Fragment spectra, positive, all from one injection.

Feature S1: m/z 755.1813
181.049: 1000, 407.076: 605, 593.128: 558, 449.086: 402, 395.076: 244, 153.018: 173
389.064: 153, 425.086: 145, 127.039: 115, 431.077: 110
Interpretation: C36H35O18+; most likely C36H34O18 as [M+H]+. No structure assigned. tR 259 s.
Annotated peaks: m/z 127.039 C6H7O3+ | m/z 153.018 C7H5O4+ | m/z 181.049 C9H9O4+ | m/z 389.064 C22H13O7+ | m/z 395.076 C21H15O8+ | m/z 407.076 C22H15O8+ | m/z 425.086 C22H17O9+ | m/z 431.077 C24H15O8+ | m/z 449.086 C24H17O9+ | m/z 593.128 C30H25O13+

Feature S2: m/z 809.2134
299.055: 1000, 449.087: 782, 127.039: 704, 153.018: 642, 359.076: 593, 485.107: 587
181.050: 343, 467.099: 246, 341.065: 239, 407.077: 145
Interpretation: Ion formula probably C34H42NaO21+. This scan alone may not settle the call. tR 259 s.
Structure candidates for C34H42O21 [M+Na]+, most likely first: 0.08 COc1cc(-c2oc3cc(O)cc(O)c3c(=O)c2OC2OC(CO)C(O)C(O)C2OC2OC(COC3OC(C)C(O)C(O)C3O)C(O)C(O)C2O)ccc1O (in silico) | 0.03 COc1cc(-c2oc3cc(O)cc(O)c3c(=O)c2OC2OC(COC3OC(C)C(O)C(OC4OC(CO)C(O)C(O)C4O)C3O)C(O)C(O)C2O)ccc1O | 0.89 not listed
Annotated peaks: m/z 127.039 C6H7O3+ | m/z 153.018 C7H5O4+ | m/z 181.050 C9H9O4+ | m/z 299.055 C16H11O6+ | m/z 407.077 C22H15O8+ | m/z 449.087 C22H18NaO9+ | m/z 485.107 C22H22NaO11+

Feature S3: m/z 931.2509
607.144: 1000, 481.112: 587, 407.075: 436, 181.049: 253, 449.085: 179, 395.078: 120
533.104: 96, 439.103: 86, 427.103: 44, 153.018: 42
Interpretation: Ion formula probably C43H47O23+. tR 259 s.
Annotated peaks: m/z 153.018 C7H5O4+ | m/z 181.049 C9H9O4+ | m/z 395.078 C21H15O8+ | m/z 407.075 C22H15O8+ | m/z 427.103 C22H19O9+ | m/z 439.103 C23H19O9+ | m/z 449.085 C24H17O9+ | m/z 481.112 C25H21O10+ | m/z 607.144 C31H27O13+

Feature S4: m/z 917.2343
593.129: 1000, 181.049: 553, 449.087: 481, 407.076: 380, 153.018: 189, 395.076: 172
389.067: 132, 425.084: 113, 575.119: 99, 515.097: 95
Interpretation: C42H45O23+; most likely C42H44O23 as [M+H]+. No structure assigned. tR 259 s.
Annotated peaks: m/z 153.018 C7H5O4+ | m/z 181.049 C9H9O4+ | m/z 389.067 C22H13O7+ | m/z 395.076 C21H15O8+ | m/z 407.076 C22H15O8+ | m/z 449.087 C24H17O9+ | m/z 515.097 C28H19O10+ | m/z 575.119 C30H23O12+ | m/z 593.129 C30H25O13+

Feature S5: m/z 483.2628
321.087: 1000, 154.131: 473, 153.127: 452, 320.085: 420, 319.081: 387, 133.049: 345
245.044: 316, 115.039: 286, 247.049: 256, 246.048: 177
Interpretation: The ion is C21H40NO11+. What was isolated is the M+1 isotope of that ion. tR 259 s.

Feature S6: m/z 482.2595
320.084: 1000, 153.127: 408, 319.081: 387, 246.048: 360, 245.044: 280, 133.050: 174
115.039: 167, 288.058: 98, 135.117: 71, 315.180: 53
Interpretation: C21H40NO11+; most likely C21H36O11 as [M+NH4]+. No structure assigned. tR 260 s.

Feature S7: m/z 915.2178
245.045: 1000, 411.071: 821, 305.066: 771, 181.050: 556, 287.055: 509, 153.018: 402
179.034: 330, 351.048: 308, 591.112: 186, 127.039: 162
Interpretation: Ion formula probably C42H43O23+. tR 261 s.
Annotated peaks: m/z 127.039 C6H7O3+ | m/z 153.018 C7H5O4+ | m/z 179.034 C9H7O4+ | m/z 181.050 C9H9O4+ | m/z 245.045 C13H9O5+ | m/z 287.055 C15H11O6+ | m/z 305.066 C15H13O7+ | m/z 411.071 C21H15O9+ | m/z 591.112 C30H23O13+

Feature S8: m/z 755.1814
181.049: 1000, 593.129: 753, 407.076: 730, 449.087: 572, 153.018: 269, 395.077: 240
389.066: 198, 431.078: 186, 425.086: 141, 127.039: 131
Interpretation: C36H35O18+; most likely C36H34O18 as [M+H]+. No structure assigned. tR 261 s.
Annotated peaks: m/z 127.039 C6H7O3+ | m/z 153.018 C7H5O4+ | m/z 181.049 C9H9O4+ | m/z 389.066 C22H13O7+ | m/z 395.077 C21H15O8+ | m/z 407.076 C22H15O8+ | m/z 425.086 C22H17O9+ | m/z 431.078 C24H15O8+ | m/z 449.087 C24H17O9+ | m/z 593.129 C30H25O13+

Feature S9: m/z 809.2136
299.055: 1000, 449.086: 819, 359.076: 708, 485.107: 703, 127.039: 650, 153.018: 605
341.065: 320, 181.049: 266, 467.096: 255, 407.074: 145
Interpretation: Ion formula probably C34H42NaO21+. This scan alone may not settle the call. tR 261 s.
Structure candidates for C34H42O21 [M+Na]+, most likely first: 0.08 COc1cc(-c2oc3cc(O)cc(O)c3c(=O)c2OC2OC(CO)C(O)C(O)C2OC2OC(COC3OC(C)C(O)C(O)C3O)C(O)C(O)C2O)ccc1O (in silico) | 0.03 COc1cc(-c2oc3cc(O)cc(O)c3c(=O)c2OC2OC(COC3OC(C)C(O)C(OC4OC(CO)C(O)C(O)C4O)C3O)C(O)C(O)C2O)ccc1O | 0.89 not listed
Annotated peaks: m/z 127.039 C6H7O3+ | m/z 153.018 C7H5O4+ | m/z 181.049 C9H9O4+ | m/z 299.055 C16H11O6+ | m/z 341.065 C18H13O7+ | m/z 407.074 C20H16NaO8+ | m/z 449.086 C22H18NaO9+

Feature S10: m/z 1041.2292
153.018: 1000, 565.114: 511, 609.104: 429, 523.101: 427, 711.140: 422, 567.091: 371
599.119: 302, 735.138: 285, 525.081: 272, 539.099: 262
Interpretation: C51H45O24+; most likely C51H44O24 as [M+H]+. No structure assigned. tR 262 s.
Annotated peaks: m/z 153.018 C7H5O4+ | m/z 599.119 C32H23O12+ | m/z 609.104 C33H21O12+ | m/z 711.140 C30H31O20+

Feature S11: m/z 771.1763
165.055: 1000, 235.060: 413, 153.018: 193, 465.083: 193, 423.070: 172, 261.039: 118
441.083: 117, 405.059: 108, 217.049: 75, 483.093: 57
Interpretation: Ion formula probably C36H35O19+. This ion alone may not settle the call. tR 262 s.
Annotated peaks: m/z 153.018 C7H5O4+ | m/z 165.055 C9H9O3+ | m/z 217.049 C12H9O4+ | m/z 235.060 C12H11O5+ | m/z 261.039 C13H9O6+ | m/z 423.070 C22H15O9+ | m/z 441.083 C22H17O10+ | m/z 465.083 C24H17O10+ | m/z 483.093 C24H19O11+

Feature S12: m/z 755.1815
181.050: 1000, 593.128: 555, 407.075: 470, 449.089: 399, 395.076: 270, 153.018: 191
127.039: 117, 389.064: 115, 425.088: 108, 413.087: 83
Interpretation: C36H35O18+; most likely C36H34O18 as [M+H]+. No structure assigned. tR 262 s.
Annotated peaks: m/z 127.039 C6H7O3+ | m/z 153.018 C7H5O4+ | m/z 181.050 C9H9O4+ | m/z 395.076 C21H15O8+ | m/z 407.075 C22H15O8+ | m/z 413.087 C21H17O9+ | m/z 425.088 C22H17O9+ | m/z 449.089 C24H17O9+ | m/z 593.128 C30H25O13+

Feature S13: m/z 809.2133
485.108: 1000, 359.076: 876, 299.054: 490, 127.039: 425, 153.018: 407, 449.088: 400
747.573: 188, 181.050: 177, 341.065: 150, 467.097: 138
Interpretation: C34H42NaO21+; most likely C34H42O21 as [M+Na]+. No structure assigned. This scan alone may not settle the call. tR 262 s.
Structure candidates for C34H42O21 [M+Na]+, most likely first: 0.11 COc1cc(-c2oc3cc(O)cc(O)c3c(=O)c2OC2OC(CO)C(O)C(O)C2OC2OC(COC3OC(C)C(O)C(O)C3O)C(O)C(O)C2O)ccc1O (in silico) | 0.03 COc1cc(-c2oc3cc(O)cc(O)c3c(=O)c2OC2OC(COC3OC(C)C(O)C(OC4OC(CO)C(O)C(O)C4O)C3O)C(O)C(O)C2O)ccc1O | 0.03 COc1cc(-c2oc3cc(O)cc(O)c3c(=O)c2OC2OC(CO)C(O)C(O)C2OC2OC(C)C(O)C(O)C2OC2OC(CO)C(O)C(O)C2O)ccc1O | 0.83 not listed
Annotated peaks: m/z 127.039 C6H7O3+ | m/z 153.018 C7H5O4+ | m/z 181.050 C9H9O4+ | m/z 359.076 C18H15O8+

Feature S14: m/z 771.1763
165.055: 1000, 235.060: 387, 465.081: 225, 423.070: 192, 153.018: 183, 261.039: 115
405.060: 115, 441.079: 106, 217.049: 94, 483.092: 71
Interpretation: Ion formula probably C36H35O19+. This scan alone may not settle the call. tR 263 s.
Annotated peaks: m/z 153.018 C7H5O4+ | m/z 165.055 C9H9O3+ | m/z 217.049 C12H9O4+ | m/z 235.060 C12H11O5+ | m/z 261.039 C13H9O6+ | m/z 405.060 C22H13O8+ | m/z 423.070 C22H15O9+ | m/z 465.081 C24H17O10+ | m/z 483.092 C24H19O11+

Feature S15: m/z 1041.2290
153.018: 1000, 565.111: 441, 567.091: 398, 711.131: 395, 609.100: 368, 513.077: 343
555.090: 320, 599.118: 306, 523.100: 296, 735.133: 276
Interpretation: C51H45O24+; most likely C51H44O24 as [M+H]+. No structure assigned. tR 263 s.
Annotated peaks: m/z 153.018 C7H5O4+ | m/z 599.118 C32H23O12+ | m/z 735.133 C39H27O15+

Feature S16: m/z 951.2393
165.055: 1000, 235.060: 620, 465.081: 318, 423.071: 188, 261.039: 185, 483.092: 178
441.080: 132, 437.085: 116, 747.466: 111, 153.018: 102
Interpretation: Ion formula probably C42H47O25+. tR 264 s.
Annotated peaks: m/z 153.018 C7H5O4+ | m/z 165.055 C9H9O3+ | m/z 235.060 C12H11O5+ | m/z 261.039 C13H9O6+ | m/z 423.071 C22H15O9+ | m/z 437.085 C23H17O9+ | m/z 441.080 C22H17O10+ | m/z 465.081 C24H17O10+ | m/z 483.092 C24H19O11+

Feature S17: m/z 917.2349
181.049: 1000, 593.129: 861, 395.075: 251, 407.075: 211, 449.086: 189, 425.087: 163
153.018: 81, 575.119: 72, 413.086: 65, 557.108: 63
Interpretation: Ion formula probably C42H45O23+. tR 264 s.
Annotated peaks: m/z 153.018 C7H5O4+ | m/z 181.049 C9H9O4+ | m/z 395.075 C21H15O8+ | m/z 407.075 C22H15O8+ | m/z 413.086 C21H17O9+ | m/z 425.087 C22H17O9+ | m/z 449.086 C24H17O9+ | m/z 557.108 C30H21O11+ | m/z 575.119 C30H23O12+ | m/z 593.129 C30H25O13+

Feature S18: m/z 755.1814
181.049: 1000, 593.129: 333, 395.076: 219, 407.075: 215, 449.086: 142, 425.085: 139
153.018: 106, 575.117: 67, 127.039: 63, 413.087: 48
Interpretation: C36H35O18+; most likely C36H34O18 as [M+H]+. No structure assigned. tR 264 s.
Annotated peaks: m/z 127.039 C6H7O3+ | m/z 153.018 C7H5O4+ | m/z 181.049 C9H9O4+ | m/z 395.076 C21H15O8+ | m/z 407.075 C22H15O8+ | m/z 413.087 C21H17O9+ | m/z 425.085 C22H17O9+ | m/z 449.086 C24H17O9+ | m/z 575.117 C30H23O12+ | m/z 593.129 C30H25O13+

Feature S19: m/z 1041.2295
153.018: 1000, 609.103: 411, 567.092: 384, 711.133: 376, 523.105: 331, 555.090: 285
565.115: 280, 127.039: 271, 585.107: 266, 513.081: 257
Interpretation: C51H45O24+; most likely C51H44O24 as [M+H]+. No structure assigned. tR 264 s.
Annotated peaks: m/z 127.039 C6H7O3+ | m/z 153.018 C7H5O4+ | m/z 513.081 C28H17O10+ | m/z 585.107 C24H25O17+ | m/z 609.103 C33H21O12+ | m/z 711.133 C37H27O15+

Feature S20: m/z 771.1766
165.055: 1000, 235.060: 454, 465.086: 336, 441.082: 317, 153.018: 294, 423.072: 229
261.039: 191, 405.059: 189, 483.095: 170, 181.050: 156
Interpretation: C36H35O19+; most likely C36H34O19 as [M+H]+. No structure assigned. This scan alone may not settle the call. tR 265 s.
Annotated peaks: m/z 153.018 C7H5O4+ | m/z 165.055 C9H9O3+ | m/z 181.050 C9H9O4+ | m/z 235.060 C12H11O5+ | m/z 261.039 C13H9O6+ | m/z 423.072 C22H15O9+ | m/z 441.082 C22H17O10+ | m/z 465.086 C17H21O15+ | m/z 483.095 C24H19O11+

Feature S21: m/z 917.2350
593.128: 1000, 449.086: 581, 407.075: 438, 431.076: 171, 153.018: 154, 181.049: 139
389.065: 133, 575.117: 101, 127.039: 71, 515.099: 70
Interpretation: C42H45O23+; most likely C42H44O23 as [M+H]+. No structure assigned. tR 265 s.
Annotated peaks: m/z 127.039 C6H7O3+ | m/z 153.018 C7H5O4+ | m/z 181.049 C9H9O4+ | m/z 389.065 C22H13O7+ | m/z 407.075 C22H15O8+ | m/z 431.076 C24H15O8+ | m/z 449.086 C24H17O9+ | m/z 515.099 C28H19O10+ | m/z 575.117 C30H23O12+ | m/z 593.128 C30H25O13+

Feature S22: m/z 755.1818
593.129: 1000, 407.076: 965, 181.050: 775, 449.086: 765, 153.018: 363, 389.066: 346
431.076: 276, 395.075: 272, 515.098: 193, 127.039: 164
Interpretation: C36H35O18+; most likely C36H34O18 as [M+H]+. No structure assigned. tR 265 s.
Annotated peaks: m/z 127.039 C6H7O3+ | m/z 153.018 C7H5O4+ | m/z 181.050 C9H9O4+ | m/z 389.066 C22H13O7+ | m/z 395.075 C21H15O8+ | m/z 407.076 C22H15O8+ | m/z 431.076 C24H15O8+ | m/z 449.086 C24H17O9+ | m/z 515.098 C28H19O10+ | m/z 593.129 C30H25O13+

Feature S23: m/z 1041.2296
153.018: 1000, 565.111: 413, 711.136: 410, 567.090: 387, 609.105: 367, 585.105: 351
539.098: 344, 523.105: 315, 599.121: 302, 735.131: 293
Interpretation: C51H45O24+; most likely C51H44O24 as [M+H]+. No structure assigned. tR 266 s.
Annotated peaks: m/z 153.018 C7H5O4+ | m/z 585.105 C31H21O12+ | m/z 599.121 C32H23O12+ | m/z 609.105 C33H21O12+ | m/z 711.136 C37H27O15+

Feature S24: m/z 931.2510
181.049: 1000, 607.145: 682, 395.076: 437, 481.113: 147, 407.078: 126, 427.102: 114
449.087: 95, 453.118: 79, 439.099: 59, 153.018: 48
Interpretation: Ion formula probably C43H47O23+. tR 266 s.
Annotated peaks: m/z 153.018 C7H5O4+ | m/z 181.049 C9H9O4+ | m/z 395.076 C21H15O8+ | m/z 407.078 C22H15O8+ | m/z 427.102 C22H19O9+ | m/z 449.087 C24H17O9+ | m/z 453.118 C24H21O9+ | m/z 481.113 C25H21O10+ | m/z 607.145 C31H27O13+

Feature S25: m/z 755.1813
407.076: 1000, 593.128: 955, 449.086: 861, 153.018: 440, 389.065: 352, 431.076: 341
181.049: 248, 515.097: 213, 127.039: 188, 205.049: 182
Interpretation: C36H35O18+; most likely C36H34O18 as [M+H]+. No structure assigned. tR 266 s.
Annotated peaks: m/z 127.039 C6H7O3+ | m/z 153.018 C7H5O4+ | m/z 181.049 C9H9O4+ | m/z 205.049 C11H9O4+ | m/z 389.065 C22H13O7+ | m/z 407.076 C22H15O8+ | m/z 431.076 C24H15O8+ | m/z 449.086 C24H17O9+ | m/z 515.097 C28H19O10+ | m/z 593.128 C30H25O13+

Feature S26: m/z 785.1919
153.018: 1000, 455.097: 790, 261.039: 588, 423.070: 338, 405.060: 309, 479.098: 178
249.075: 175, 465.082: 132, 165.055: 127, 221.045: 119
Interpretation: C37H37O19+; most likely C37H36O19 as [M+H]+. No structure assigned. tR 267 s.
Annotated peaks: m/z 153.018 C7H5O4+ | m/z 165.055 C9H9O3+ | m/z 221.045 C11H9O5+ | m/z 261.039 C13H9O6+ | m/z 405.060 C22H13O8+ | m/z 423.070 C22H15O9+ | m/z 455.097 C23H19O10+ | m/z 465.082 C24H17O10+ | m/z 479.098 C25H19O10+

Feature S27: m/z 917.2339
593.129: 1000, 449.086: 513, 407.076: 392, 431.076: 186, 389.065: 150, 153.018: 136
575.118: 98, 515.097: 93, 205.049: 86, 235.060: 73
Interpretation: C42H45O23+; most likely C42H44O23 as [M+H]+. No structure assigned. tR 267 s.
Annotated peaks: m/z 153.018 C7H5O4+ | m/z 205.049 C11H9O4+ | m/z 235.060 C12H11O5+ | m/z 389.065 C22H13O7+ | m/z 407.076 C22H15O8+ | m/z 431.076 C24H15O8+ | m/z 449.086 C24H17O9+ | m/z 515.097 C28H19O10+ | m/z 575.118 C30H23O12+ | m/z 593.129 C30H25O13+

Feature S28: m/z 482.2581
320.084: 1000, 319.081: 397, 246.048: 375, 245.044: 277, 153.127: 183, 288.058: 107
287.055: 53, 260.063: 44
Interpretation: C21H40NO11+; most likely C21H36O11 as [M+NH4]+. No structure assigned. Some main peaks are unassigned, so the spectrum may be mixed. tR 268 s.

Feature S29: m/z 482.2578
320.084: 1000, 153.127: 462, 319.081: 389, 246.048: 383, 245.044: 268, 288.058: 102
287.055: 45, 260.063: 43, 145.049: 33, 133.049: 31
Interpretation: C21H40NO11+; most likely C21H36O11 as [M+NH4]+. No structure assigned. Some main peaks are unassigned, so the spectrum may be mixed. tR 269 s.

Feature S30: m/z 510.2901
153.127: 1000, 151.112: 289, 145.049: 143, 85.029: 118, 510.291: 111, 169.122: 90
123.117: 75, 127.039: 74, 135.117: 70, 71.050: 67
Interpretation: Ion formula probably C23H44NO11+. tR 269 s.
Annotated peaks: m/z 71.050 C4H7O+ | m/z 85.029 C4H5O2+ | m/z 123.117 C9H15+ | m/z 127.039 C6H7O3+ | m/z 135.117 C10H15+ | m/z 145.049 C6H9O4+ | m/z 151.112 C10H15O+ | m/z 153.127 C10H17O+ | m/z 169.122 C10H17O2+ | m/z 510.291 C23H44NO11+ precursor

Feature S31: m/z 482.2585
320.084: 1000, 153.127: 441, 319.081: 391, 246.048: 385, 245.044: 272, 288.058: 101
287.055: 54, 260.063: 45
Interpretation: C21H40NO11+; most likely C21H36O11 as [M+NH4]+. No structure assigned. Some main peaks are unassigned, so the spectrum may be mixed. tR 270 s.

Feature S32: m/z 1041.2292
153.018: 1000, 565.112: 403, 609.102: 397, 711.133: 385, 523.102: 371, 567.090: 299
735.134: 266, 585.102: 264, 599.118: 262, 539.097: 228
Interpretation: C51H45O24+; most likely C51H44O24 as [M+H]+. No structure assigned. tR 270 s.
Annotated peaks: m/z 153.018 C7H5O4+ | m/z 585.102 C31H21O12+ | m/z 599.118 C32H23O12+ | m/z 609.102 C33H21O12+ | m/z 711.133 C37H27O15+ | m/z 735.134 C39H27O15+

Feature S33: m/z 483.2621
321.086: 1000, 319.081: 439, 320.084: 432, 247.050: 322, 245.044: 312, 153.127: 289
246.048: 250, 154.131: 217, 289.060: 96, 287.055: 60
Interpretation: The ion is C21H40NO11+. What was isolated is the M+1 isotope of that ion. tR 270 s.

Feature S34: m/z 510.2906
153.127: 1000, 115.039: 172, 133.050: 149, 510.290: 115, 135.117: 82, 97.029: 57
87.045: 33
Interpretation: Ion formula probably C23H44NO11+. tR 271 s.
Annotated peaks: m/z 97.029 C5H5O2+ | m/z 115.039 C5H7O3+ | m/z 133.050 C5H9O4+ | m/z 135.117 C10H15+ | m/z 153.127 C10H17O+ | m/z 510.290 C23H44NO11+ precursor

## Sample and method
Organism or sample type: Malus domestica
Acquired on: Orbitrap Fusion
Study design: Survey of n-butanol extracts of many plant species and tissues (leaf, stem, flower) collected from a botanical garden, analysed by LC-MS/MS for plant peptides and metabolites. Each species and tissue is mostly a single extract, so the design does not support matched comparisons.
Setting: botanical garden, adult live plants
Material: stem
Title: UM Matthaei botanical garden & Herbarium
Keywords: Plant peptides
Accession: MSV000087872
